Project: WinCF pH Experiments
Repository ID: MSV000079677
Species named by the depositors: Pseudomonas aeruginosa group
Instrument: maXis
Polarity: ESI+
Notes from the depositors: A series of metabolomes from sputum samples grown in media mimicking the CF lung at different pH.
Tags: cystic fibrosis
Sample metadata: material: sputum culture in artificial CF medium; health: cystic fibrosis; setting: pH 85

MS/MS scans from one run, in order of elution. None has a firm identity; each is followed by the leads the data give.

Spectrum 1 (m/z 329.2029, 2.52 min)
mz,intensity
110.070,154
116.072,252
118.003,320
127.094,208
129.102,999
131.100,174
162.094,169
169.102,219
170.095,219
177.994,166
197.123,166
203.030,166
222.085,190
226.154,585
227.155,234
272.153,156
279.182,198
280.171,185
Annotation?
Small ions: 169.102 C13H13+.

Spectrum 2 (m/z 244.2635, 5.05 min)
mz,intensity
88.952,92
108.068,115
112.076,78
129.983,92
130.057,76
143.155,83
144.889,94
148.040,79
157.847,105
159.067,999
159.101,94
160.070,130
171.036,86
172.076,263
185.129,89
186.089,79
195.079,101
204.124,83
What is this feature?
Tentative composition C15H34NO+. Much of the strong signal is not assigned to this ion.

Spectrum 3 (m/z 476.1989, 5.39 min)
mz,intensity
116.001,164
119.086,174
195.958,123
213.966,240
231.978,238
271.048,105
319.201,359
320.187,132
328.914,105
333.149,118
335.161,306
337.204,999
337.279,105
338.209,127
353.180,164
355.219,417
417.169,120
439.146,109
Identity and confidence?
Small ions: 119.086 C9H11+.
